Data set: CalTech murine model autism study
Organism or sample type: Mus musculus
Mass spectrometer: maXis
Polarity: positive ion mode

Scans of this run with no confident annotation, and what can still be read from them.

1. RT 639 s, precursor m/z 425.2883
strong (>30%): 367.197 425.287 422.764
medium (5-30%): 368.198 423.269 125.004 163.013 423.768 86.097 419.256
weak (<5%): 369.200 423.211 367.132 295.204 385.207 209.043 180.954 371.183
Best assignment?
Ion formula probably C22H42NaO6+. Another ion of the same compound would help confirm this. Some main peaks are unassigned, so the spectrum may be mixed.

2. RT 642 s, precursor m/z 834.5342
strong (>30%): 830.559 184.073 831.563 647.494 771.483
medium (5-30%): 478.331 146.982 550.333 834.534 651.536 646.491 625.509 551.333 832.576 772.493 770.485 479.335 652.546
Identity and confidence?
Ion formula probably C46H77NO10P+.

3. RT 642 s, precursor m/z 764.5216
strong (>30%): 184.075 [C12H10NO+] 623.503 [C41H67O4+] 762.505 621.487
medium (5-30%): 764.521 [C43H75NO8P+ (precursor)] 760.604 625.518 [C41H69O4+] 719.462 [C41H68O8P+ (loss of C2H7N)] 164.008 761.601 622.488 185.078 624.498 599.512 626.528 313.273 [C19H37O3+] 117.069 [C9H9+] 720.473
What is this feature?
Ion formula probably C43H75NO8P+.

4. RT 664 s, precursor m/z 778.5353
strong (>30%): 184.073 [C5H15NO4P+] 778.534 [C44H77NO8P+ (precursor)]
medium (5-30%): 146.980 595.469 637.515 719.470 573.487 [C37H65O4+] 185.077 720.467 596.466
weak (<5%): 638.530 [C38H73NO4P+] 776.618 91.093 508.327 597.438 313.273 580.887 370.283
Annotation?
Ion formula probably C44H77NO8P+.

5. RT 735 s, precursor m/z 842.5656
strong (>30%): 842.567 [C47H82NNaO8P+ (precursor)] 184.072 659.499
medium (5-30%): 783.493 [C44H73NaO8P+ (loss of C3H9N)] 653.550 146.982 [C2H5NaO4P+] 839.557 660.508 784.499 [C44H74NaO8P+•] 838.559 637.511 185.073 652.533 654.540 780.546 502.319 638.518 655.538
Best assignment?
Ion formula probably C47H82NNaO8P+.

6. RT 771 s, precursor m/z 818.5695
strong (>30%): 184.073 [C5H15NO4P+] 818.568 [C47H81NO8P+ (precursor)] 759.504 635.502
medium (5-30%): 814.545 146.983 [C4H4O4P+] 815.545 636.500 [C41H66NO4+] 164.010 [C4H7NO4P+] 816.547 185.078 673.524 815.693 613.529 [C37H74O4P+] 652.542 86.098 815.055 637.499
Identity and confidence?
Ion formula probably C47H81NO8P+.

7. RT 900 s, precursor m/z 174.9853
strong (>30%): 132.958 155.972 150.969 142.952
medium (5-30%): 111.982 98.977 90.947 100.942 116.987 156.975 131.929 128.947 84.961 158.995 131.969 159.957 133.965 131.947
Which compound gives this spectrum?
Reads as inorganic or metal-containing ion.

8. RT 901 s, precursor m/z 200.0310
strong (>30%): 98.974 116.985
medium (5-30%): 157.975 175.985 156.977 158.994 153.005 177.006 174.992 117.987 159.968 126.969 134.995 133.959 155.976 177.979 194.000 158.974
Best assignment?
Reads as inorganic or metal-containing ion.
